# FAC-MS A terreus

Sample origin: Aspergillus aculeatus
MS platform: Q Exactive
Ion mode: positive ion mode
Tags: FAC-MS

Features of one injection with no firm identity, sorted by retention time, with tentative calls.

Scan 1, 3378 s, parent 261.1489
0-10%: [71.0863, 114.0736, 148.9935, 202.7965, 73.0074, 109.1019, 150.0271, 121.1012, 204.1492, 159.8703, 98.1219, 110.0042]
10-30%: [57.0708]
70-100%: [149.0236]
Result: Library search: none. Formula: undetermined. Fragments with one fitting formula: 71.0863 C5H11+, 57.0708 C4H9+.

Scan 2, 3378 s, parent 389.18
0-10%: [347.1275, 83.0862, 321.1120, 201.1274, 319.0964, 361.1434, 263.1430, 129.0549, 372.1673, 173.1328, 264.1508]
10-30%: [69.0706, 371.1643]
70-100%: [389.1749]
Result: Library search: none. Formula: undetermined. Fragments with one fitting formula: 173.1328 C13H17+, 83.0862 C6H11+, 69.0706 C5H9+.

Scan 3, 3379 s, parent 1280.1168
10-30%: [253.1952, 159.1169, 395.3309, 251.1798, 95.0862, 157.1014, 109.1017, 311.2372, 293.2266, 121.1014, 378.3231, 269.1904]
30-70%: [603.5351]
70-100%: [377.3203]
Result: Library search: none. Formula: undetermined. Fragments with one fitting formula: 159.1169 C12H15+, 157.1014 C12H13+, 121.1014 C9H13+, 109.1017 C8H13+, 95.0862 C7H11+.

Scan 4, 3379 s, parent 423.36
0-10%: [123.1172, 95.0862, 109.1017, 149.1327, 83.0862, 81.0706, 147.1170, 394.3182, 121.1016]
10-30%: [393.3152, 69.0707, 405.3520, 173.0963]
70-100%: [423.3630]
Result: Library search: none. Formula: undetermined. Fragments with one fitting formula: 147.1170 C11H15+, 123.1172 C9H15+, 121.1016 C9H13+, 109.1017 C8H13+, 95.0862 C7H11+, 83.0862 C6H11+, 81.0706 C6H9+, 69.0707 C5H9+.

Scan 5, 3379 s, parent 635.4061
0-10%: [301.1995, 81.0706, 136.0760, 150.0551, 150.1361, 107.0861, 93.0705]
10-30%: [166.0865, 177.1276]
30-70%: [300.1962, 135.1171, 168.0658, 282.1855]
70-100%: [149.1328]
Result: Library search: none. Formula: undetermined. Fragments with one fitting formula: 107.0861 C8H11+, 93.0705 C7H9+, 81.0706 C6H9+.

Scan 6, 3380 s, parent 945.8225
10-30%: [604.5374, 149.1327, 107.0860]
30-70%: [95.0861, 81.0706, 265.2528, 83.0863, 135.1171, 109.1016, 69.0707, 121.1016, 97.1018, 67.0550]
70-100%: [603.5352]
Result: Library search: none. Formula: undetermined. Fragments with one fitting formula: 121.1016 C9H13+, 109.1016 C8H13+, 107.0860 C8H11+, 97.1018 C7H13+, 95.0861 C7H11+, 83.0863 C6H11+, 81.0706 C6H9+, 69.0707 C5H9+, 67.0550 C5H7+.

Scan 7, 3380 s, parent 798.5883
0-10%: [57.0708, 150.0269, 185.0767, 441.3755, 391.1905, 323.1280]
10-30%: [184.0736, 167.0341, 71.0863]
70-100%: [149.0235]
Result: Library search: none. Formula: undetermined. Fragments with one fitting formula: 71.0863 C5H11+, 57.0708 C4H9+.

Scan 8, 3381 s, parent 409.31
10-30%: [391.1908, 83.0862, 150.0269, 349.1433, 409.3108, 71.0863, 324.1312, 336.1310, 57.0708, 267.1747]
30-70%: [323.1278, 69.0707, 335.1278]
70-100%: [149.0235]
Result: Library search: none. Formula: undetermined. Fragments with one fitting formula: 83.0862 C6H11+, 71.0863 C5H11+, 69.0707 C5H9+, 57.0708 C4H9+.
